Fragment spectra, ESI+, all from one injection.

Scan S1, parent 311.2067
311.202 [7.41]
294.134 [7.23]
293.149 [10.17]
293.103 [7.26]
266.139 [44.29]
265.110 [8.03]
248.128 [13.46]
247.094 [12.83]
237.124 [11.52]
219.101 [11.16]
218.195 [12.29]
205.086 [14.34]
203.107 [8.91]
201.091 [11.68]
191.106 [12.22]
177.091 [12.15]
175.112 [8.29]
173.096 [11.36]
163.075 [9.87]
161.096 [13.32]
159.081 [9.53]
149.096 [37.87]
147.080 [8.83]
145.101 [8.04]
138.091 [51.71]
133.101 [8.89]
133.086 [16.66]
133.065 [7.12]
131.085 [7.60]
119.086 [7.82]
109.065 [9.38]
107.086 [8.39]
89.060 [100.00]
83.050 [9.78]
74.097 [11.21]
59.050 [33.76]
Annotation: Small ions: 138.091 C8H12NO+, 133.086 C6H13O3+, 109.065 C7H9O+, 107.086 C8H11+, 89.060 C4H9O2+, 83.050 C5H7O+, 74.097 C4H12N+, 59.050 C3H7O+. Often a marker: 133.086 (polyethylene glycol unit), 89.060 (polyethylene glycol unit); isomers are possible. No formula scored well. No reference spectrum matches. Elutes at 3.2 min.

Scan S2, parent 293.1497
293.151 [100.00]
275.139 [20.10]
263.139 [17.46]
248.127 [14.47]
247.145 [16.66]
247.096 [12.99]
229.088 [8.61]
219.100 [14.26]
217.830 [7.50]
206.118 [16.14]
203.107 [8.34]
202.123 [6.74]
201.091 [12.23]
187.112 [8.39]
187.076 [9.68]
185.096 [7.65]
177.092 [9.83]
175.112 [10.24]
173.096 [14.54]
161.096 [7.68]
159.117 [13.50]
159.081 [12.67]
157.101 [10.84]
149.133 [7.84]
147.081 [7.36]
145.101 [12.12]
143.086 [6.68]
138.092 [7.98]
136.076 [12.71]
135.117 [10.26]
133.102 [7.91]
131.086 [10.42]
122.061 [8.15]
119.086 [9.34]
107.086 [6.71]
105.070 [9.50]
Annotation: Best ion formula, uncertain: C15H21N2O4+. Elutes at 3.2 min.
Assigned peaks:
293.151 precursor
263.139 C14H19N2O3+ (loss of CH2O)
247.145 C14H19N2O2+ (loss of CH2O2)
229.088 C14H13O3+ (loss of CH8N2O)
206.118 C12H16NO2+ (loss of C3H5NO2)
203.107 C13H15O2+ (loss of C2H6N2O2)
202.123 C13H16NO+ (loss of C2H5NO3)
201.091 C13H13O2+ (loss of C2H8N2O2)
187.112 C13H15O+ (loss of C2H6N2O3)
187.076 C12H11O2+ (loss of C3H10N2O2)
185.096 C13H13O+ (loss of C2H8N2O3)
177.092 C11H13O2+ (loss of C4H8N2O2)
175.112 C12H15O+ (loss of C3H6N2O3)
173.096 C12H13O+ (loss of C3H8N2O3)
161.096 C11H13O+ (loss of C4H8N2O3)
159.117 C12H15+ (loss of C3H6N2O4)
159.081 C11H11O+ (loss of C4H10N2O3)
157.101 C12H13+ (loss of C3H8N2O4)
149.133 C11H17+ (loss of C4H4N2O4)
147.081 C10H11O+ (loss of C5H10N2O3)
145.101 C11H13+ (loss of C4H8N2O4)
143.086 C11H11+ (loss of C4H10N2O4)
138.092 C8H12NO+ (loss of C7H9NO3)
136.076 C8H10NO+ (loss of C7H11NO3)
135.117 C10H15+ (loss of C5H6N2O4)
133.102 C10H13+ (loss of C5H8N2O4)
131.086 C10H11+ (loss of C5H10N2O4)
122.061 C7H8NO+ (loss of C8H13NO3)
119.086 C9H11+ (loss of C6H10N2O4)
107.086 C8H11+ (loss of C7H10N2O4)
105.070 C8H9+ (loss of C7H12N2O4)

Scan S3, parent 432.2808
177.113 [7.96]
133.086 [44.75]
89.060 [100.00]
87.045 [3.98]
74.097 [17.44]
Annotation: Likely Nonaethylene glycol, OCCOCCOCCOCCOCCOCCOCCOCCOCCO (C18H38O10, [M+NH4]+). Class: Organooxygen compounds. Elutes at 3.1 min.
Assigned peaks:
177.113 C8H17O4+
133.086 C6H13O3+
89.060 C4H9O2+
Chance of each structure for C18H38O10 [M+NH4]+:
0.86 Nonaethylene glycol, OCCOCCOCCOCCOCCOCCOCCOCCOCCO
0.14 other

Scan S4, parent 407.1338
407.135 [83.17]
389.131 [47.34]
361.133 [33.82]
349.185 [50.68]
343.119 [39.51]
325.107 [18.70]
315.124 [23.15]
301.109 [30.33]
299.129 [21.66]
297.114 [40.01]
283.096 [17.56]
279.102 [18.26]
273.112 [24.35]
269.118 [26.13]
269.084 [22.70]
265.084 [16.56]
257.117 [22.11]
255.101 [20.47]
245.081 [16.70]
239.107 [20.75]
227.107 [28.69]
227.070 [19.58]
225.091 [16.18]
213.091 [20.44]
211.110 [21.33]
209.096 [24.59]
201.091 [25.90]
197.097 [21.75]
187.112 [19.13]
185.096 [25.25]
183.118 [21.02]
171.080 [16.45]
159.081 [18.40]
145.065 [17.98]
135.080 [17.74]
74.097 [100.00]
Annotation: Composition C20H23O9+; not identified further. Elutes at 3.0 min.
Assigned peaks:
407.135 precursor
343.119 C19H19O6+ (loss of CH2O2 + H2O)
315.124 C18H19O5+ (loss of C2H4O4)
299.129 C18H19O4+ (loss of C2H4O5)
297.114 C18H17O4+ (loss of C2H6O5)
279.102 C18H15O3+ (loss of C2H8O6)
273.112 C16H17O4+ (loss of C4H6O5)
269.118 C17H17O3+ (loss of C3H6O6)
255.101 C16H15O3+ (loss of C4H8O6)
245.081 C14H13O4+ (loss of C6H10O5)
239.107 C16H15O2+ (loss of C4H8O7)
227.107 C15H15O2+ (loss of C5H8O7)
227.070 C14H11O3+ (loss of C6H12O6)
225.091 C15H13O2+ (loss of C5H10O7)
213.091 C14H13O2+ (loss of C6H10O7)
209.096 C15H13O+ (loss of C5H10O8)
201.091 C13H13O2+
197.097 C14H13O+
187.112 C13H15O+
183.118 C14H15+
171.080 C12H11O+
159.081 C11H11O+
145.065 C10H9O+
135.080 C9H11O+

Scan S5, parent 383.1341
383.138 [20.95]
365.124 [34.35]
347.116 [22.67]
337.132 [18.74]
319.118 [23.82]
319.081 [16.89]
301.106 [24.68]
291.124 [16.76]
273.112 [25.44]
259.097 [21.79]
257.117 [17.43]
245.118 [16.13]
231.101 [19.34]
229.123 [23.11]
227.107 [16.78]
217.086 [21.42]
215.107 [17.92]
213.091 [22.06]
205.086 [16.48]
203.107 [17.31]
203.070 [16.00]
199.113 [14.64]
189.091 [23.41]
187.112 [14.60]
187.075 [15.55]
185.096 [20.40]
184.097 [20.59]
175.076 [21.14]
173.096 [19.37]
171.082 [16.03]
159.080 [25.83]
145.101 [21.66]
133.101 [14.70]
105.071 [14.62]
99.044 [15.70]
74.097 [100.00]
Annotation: Ion C18H23O9+, likely [M+H]+ of C18H22O9; structure open. Elutes at 3.2 min.
Assigned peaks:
383.138 precursor
365.124 C18H21O8+ (loss of H2O)
319.118 C17H19O6+ (loss of CH2O2 + H2O)
319.081 C16H15O7+ (loss of C2H8O2)
291.124 C16H19O5+ (loss of C2H4O4)
273.112 C16H17O4+ (loss of C2H6O5)
259.097 C15H15O4+ (loss of C3H8O5)
245.118 C15H17O3+ (loss of C3H6O6)
229.123 C15H17O2+ (loss of C3H6O7)
227.107 C15H15O2+ (loss of C3H8O7)
217.086 C13H13O3+ (loss of C5H10O6)
215.107 C14H15O2+ (loss of C4H8O7)
213.091 C14H13O2+ (loss of C4H10O7)
205.086 C12H13O3+ (loss of C6H10O6)
203.107 C13H15O2+ (loss of C5H8O7)
203.070 C12H11O3+ (loss of C6H12O6)
199.113 C14H15O+ (loss of C4H8O8)
189.091 C12H13O2+ (loss of C6H10O7)
187.112 C13H15O+ (loss of C5H8O8)
185.096 C13H13O+ (loss of C5H10O8)
175.076 C11H11O2+
173.096 C12H13O+
171.082 C12H11O+
159.080 C11H11O+
145.101 C11H13+
133.101 C10H13+
105.071 C8H9+
99.044 C5H7O2+

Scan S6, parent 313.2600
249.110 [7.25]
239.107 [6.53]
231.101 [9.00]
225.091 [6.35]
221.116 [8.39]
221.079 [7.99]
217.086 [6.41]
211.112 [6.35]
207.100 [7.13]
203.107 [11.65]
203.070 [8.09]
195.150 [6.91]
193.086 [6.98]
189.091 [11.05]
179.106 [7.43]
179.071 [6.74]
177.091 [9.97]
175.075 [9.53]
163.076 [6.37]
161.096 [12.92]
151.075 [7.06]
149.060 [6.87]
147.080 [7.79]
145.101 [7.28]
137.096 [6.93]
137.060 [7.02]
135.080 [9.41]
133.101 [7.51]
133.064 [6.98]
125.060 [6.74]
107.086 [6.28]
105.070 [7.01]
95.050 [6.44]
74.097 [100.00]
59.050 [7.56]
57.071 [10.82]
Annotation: Small ions: 133.101 C10H13+, 107.086 C8H11+, 105.070 C8H9+, 95.050 C6H7O+, 74.097 C4H12N+, 59.050 C3H7O+. Ranked ion formulas (unconfirmed): C16H33N4O2+ (score 0.11, explains 41%). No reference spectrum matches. Elutes at 3.1 min.

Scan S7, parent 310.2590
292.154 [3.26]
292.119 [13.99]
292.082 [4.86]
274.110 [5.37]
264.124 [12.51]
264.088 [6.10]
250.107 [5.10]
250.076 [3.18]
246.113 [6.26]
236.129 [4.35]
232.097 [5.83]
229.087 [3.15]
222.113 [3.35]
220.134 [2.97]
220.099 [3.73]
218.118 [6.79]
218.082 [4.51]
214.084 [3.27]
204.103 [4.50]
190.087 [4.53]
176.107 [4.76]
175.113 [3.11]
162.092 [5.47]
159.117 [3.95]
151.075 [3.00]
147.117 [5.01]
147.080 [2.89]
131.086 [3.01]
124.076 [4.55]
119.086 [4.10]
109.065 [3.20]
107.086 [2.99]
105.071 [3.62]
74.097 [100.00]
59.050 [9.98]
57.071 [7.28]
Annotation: Small ions: 74.097 C4H12N+. No formula scored well. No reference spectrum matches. Elutes at 3.1 min.

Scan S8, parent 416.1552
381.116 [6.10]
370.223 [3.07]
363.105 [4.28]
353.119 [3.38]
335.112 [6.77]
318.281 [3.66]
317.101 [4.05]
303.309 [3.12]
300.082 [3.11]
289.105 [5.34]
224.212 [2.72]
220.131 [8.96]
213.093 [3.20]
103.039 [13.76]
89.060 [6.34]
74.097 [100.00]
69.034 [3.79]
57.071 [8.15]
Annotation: Best ion formula, uncertain: C18H26NO10+. This scan alone may not settle the call. Elutes at 3.0 min.
Assigned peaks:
103.039 C4H7O3+
89.060 C4H9O2+
57.071 C4H9+

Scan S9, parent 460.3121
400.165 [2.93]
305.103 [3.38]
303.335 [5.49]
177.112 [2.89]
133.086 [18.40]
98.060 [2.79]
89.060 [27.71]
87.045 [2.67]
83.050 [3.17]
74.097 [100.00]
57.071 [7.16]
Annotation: Best ion formula, uncertain: C20H46NO10+. Elutes at 3.1 min.
Assigned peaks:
133.086 C6H13O3+
89.060 C4H9O2+
57.071 C4H9+

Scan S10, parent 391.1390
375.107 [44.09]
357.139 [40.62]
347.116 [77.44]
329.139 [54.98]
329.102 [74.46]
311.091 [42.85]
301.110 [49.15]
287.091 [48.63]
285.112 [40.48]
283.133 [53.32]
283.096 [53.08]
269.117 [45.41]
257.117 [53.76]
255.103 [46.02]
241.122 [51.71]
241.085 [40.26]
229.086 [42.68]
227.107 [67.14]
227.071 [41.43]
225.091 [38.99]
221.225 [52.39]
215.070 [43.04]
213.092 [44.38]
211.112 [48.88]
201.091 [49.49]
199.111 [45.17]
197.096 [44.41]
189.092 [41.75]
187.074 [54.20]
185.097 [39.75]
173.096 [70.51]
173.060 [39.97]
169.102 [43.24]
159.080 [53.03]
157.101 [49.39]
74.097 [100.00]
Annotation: Ion C20H23O8+, likely [M+H]+ of C20H22O8; structure open. Elutes at 3.0 min.
Assigned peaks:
329.139 C19H21O5+ (loss of CH2O3)
283.133 C18H19O3+ (loss of C2H4O5)
257.117 C16H17O3+ (loss of C4H6O5)
255.103 C16H15O3+ (loss of C4H8O5)
229.086 C14H13O3+ (loss of C6H10O5)
227.107 C15H15O2+ (loss of C5H8O6)
227.071 C14H11O3+ (loss of C6H12O5)
225.091 C15H13O2+ (loss of C5H10O6)
215.070 C13H11O3+ (loss of C7H12O5)
213.092 C14H13O2+ (loss of C6H10O6)
211.112 C15H15O+ (loss of C5H8O7)
201.091 C13H13O2+ (loss of C7H10O6)
199.111 C14H15O+ (loss of C6H8O7)
197.096 C14H13O+ (loss of C6H10O7)
189.092 C12H13O2+
185.097 C13H13O+
173.096 C12H13O+
173.060 C11H9O2+
169.102 C13H13+
159.080 C11H11O+
157.101 C12H13+

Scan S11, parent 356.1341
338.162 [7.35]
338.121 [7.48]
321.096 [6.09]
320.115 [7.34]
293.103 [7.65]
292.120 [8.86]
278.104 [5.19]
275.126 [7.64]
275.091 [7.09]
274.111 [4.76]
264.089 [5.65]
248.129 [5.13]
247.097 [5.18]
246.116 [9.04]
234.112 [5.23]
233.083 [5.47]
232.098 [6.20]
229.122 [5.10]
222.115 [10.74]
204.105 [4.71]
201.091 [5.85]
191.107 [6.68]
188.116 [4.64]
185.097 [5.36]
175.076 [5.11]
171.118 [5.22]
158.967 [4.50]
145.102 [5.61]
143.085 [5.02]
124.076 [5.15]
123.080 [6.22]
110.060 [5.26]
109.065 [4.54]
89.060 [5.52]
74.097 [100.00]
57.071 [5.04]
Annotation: Best ion formula, uncertain: C16H22NO8+. Elutes at 3.3 min.
Assigned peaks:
320.115 C16H18NO6+ (loss of 2 H2O)
293.103 C15H17O6+ (loss of CH5NO2)
248.129 C14H18NO3+ (loss of C2H4O5)
247.097 C14H15O4+ (loss of C2H7NO4)
232.098 C13H14NO3+ (loss of C3H8O5)
229.122 C15H17O2+ (loss of CH5NO6)
201.091 C13H13O2+ (loss of C3H9NO6)
191.107 C12H15O2+ (loss of C4H7NO6)
185.097 C13H13O+ (loss of C3H9NO7)
175.076 C11H11O2+ (loss of C5H11NO6)
171.118 C13H15+ (loss of C3H7NO8)
145.102 C11H13+
143.085 C11H11+
124.076 C7H10NO+
123.080 C8H11O+
110.060 C6H8NO+
109.065 C7H9O+
89.060 C4H9O2+
74.097 C4H12N+
57.071 C4H9+

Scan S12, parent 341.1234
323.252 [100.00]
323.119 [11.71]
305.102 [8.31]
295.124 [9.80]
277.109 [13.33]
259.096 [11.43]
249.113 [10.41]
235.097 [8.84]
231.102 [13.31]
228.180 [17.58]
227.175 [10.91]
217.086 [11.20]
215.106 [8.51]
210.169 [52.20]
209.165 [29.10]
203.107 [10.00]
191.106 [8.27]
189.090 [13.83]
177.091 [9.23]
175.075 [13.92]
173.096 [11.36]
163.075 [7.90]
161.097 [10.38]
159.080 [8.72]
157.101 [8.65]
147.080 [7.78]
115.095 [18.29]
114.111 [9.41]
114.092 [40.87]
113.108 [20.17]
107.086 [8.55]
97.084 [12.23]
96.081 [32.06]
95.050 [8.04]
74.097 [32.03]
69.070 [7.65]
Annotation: Composition C16H21O8+; not identified further. This scan alone may not settle the call. Some main peaks are unassigned, so the spectrum may be mixed. Elutes at 3.0 min.

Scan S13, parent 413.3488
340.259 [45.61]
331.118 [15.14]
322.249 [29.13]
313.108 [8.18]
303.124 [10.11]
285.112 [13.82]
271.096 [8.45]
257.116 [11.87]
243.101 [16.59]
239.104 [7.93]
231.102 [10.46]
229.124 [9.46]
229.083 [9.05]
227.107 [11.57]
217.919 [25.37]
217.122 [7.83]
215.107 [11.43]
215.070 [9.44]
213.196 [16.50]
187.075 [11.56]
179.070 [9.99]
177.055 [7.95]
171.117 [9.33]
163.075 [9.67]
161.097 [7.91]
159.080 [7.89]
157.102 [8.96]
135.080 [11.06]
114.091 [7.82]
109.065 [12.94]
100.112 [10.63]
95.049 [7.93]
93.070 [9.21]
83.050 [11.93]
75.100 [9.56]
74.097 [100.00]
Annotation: Ion C22H45N4O3+, likely [M+H]+ of C22H44N4O3; structure open. This scan alone may not settle the call. Elutes at 3.3 min.
Assigned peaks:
227.107 C15H15O2+ (loss of C7H30N4O)
217.122 C14H17O2+ (loss of C8H28N4O)
215.107 C14H15O2+ (loss of C8H30N4O)
213.196 C12H25N2O+
187.075 C12H11O2+
179.070 C10H11O3+
177.055 C10H9O3+
171.117 C13H15+
163.075 C10H11O2+
161.097 C11H13O+
157.102 C12H13+
135.080 C9H11O+
114.091 C6H12NO+
109.065 C7H9O+
100.112 C6H14N+
95.049 C6H7O+
93.070 C7H9+
83.050 C5H7O+
74.097 C4H12N+
Chance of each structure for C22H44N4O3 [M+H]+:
0.10 CCCCNC(=O)CCCCCNC(=O)CCCCCNC(=O)CCCCCN (in silico)
0.90 other

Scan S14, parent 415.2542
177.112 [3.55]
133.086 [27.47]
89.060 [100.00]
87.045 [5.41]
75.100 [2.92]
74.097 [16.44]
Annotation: Likely Nonaethylene glycol, OCCOCCOCCOCCOCCOCCOCCOCCOCCO (C18H38O10, [M+H]+). Elutes at 3.1 min.
Assigned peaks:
133.086 C6H13O3+
89.060 C4H9O2+
87.045 C4H7O2+
Chance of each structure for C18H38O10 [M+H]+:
0.89 Nonaethylene glycol, OCCOCCOCCOCCOCCOCCOCCOCCOCCO
0.11 other

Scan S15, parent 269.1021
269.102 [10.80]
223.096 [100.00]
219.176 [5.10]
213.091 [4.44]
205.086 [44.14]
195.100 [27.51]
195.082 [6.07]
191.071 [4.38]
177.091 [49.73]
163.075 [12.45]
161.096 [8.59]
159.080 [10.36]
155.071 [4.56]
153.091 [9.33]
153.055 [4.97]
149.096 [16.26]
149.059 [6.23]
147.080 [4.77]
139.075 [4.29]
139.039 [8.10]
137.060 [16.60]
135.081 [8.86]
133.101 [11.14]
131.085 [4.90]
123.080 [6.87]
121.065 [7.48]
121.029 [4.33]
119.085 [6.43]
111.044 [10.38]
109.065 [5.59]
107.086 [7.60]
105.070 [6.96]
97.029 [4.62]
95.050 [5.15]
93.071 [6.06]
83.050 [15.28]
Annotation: Ion C13H17O6+, likely [M+H]+ of C13H16O6; structure open. Elutes at 3.0 min.
Assigned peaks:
269.102 precursor
205.086 C12H13O3+ (loss of CH2O2 + H2O)
191.071 C11H11O3+ (loss of C2H6O3)
177.091 C11H13O2+ (loss of C2H4O4)
163.075 C10H11O2+ (loss of C3H6O4)
161.096 C11H13O+ (loss of C2H4O5)
159.080 C11H11O+ (loss of C2H6O5)
155.071 C8H11O3+ (loss of C5H6O3)
153.091 C9H13O2+ (loss of C4H4O4)
153.055 C8H9O3+ (loss of C5H8O3)
149.096 C10H13O+ (loss of C3H4O5)
149.059 C9H9O2+ (loss of C4H8O4)
147.080 C10H11O+ (loss of C3H6O5)
139.075 C8H11O2+ (loss of C5H6O4)
139.039 C7H7O3+ (loss of C6H10O3)
137.060 C8H9O2+ (loss of C5H8O4)
135.081 C9H11O+ (loss of C4H6O5)
133.101 C10H13+ (loss of C3H4O6)
131.085 C10H11+ (loss of C3H6O6)
123.080 C8H11O+ (loss of C5H6O5)
121.065 C8H9O+ (loss of C5H8O5)
121.029 C7H5O2+ (loss of C6H12O4)
119.085 C9H11+ (loss of C4H6O6)
111.044 C6H7O2+ (loss of C7H10O4)
109.065 C7H9O+ (loss of C6H8O5)
107.086 C8H11+ (loss of C5H6O6)
105.070 C8H9+ (loss of C5H8O6)
97.029 C5H5O2+ (loss of C8H12O4)
95.050 C6H7O+ (loss of C7H10O5)
93.071 C7H9+ (loss of C6H8O6)
83.050 C5H7O+ (loss of C8H10O5)

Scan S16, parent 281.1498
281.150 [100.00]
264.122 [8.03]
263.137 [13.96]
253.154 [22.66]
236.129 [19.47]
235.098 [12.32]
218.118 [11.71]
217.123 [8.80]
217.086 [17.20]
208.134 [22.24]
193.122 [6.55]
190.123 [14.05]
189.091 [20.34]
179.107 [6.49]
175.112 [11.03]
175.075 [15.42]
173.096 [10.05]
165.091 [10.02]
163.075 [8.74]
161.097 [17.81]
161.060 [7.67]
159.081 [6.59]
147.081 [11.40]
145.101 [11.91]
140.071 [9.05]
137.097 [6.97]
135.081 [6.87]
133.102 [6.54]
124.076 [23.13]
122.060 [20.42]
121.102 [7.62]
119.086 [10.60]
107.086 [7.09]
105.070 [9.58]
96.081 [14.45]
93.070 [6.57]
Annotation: Best ion formula, uncertain: C14H21N2O4+. Elutes at 3.1 min.
Assigned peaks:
281.150 precursor
236.129 C13H18NO3+ (loss of CH3NO)
235.098 C13H15O4+ (loss of CH6N2)
218.118 C13H16NO2+ (loss of CH5NO2)
217.086 C13H13O3+ (loss of CH8N2O)
208.134 C12H18NO2+ (loss of C2H3NO2)
190.123 C12H16NO+ (loss of C2H5NO3)
189.091 C12H13O2+ (loss of C2H8N2O2)
179.107 C11H15O2+ (loss of C3H6N2O2)
175.112 C12H15O+ (loss of C2H6N2O3)
175.075 C11H11O2+ (loss of C3H10N2O2)
173.096 C12H13O+ (loss of C2H8N2O3)
165.091 C10H13O2+ (loss of C4H8N2O2)
163.075 C10H11O2+ (loss of C4H10N2O2)
161.097 C11H13O+ (loss of C3H8N2O3)
161.060 C10H9O2+ (loss of C4H12N2O2)
159.081 C11H11O+ (loss of C3H10N2O3)
147.081 C10H11O+ (loss of C4H10N2O3)
145.101 C11H13+ (loss of C3H8N2O4)
140.071 C7H10NO2+ (loss of C7H11NO2)
137.097 C9H13O+ (loss of C5H8N2O3)
135.081 C9H11O+ (loss of C5H10N2O3)
133.102 C10H13+ (loss of C4H8N2O4)
124.076 C7H10NO+ (loss of C7H11NO3)
122.060 C7H8NO+ (loss of C7H13NO3)
121.102 C9H13+ (loss of C5H8N2O4)
119.086 C9H11+ (loss of C5H10N2O4)
107.086 C8H11+ (loss of C6H10N2O4)
105.070 C8H9+ (loss of C6H12N2O4)
96.081 C6H10N+ (loss of C8H11NO4)
93.070 C7H9+ (loss of C7H12N2O4)

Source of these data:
Source given for the study: environmental samples
MS platform: Q Exactive HF
Preparation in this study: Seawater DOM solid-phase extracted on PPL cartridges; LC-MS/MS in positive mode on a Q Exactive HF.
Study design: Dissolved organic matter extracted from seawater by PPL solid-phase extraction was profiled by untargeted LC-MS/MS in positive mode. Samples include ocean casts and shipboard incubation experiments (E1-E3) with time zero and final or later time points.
Sample metadata: setting: ocean cast 12; material: seawater dissolved organic matter; extract: PPL solid-phase extraction; method: LC-MS/MS positive mode, Q Exactive HF
Study: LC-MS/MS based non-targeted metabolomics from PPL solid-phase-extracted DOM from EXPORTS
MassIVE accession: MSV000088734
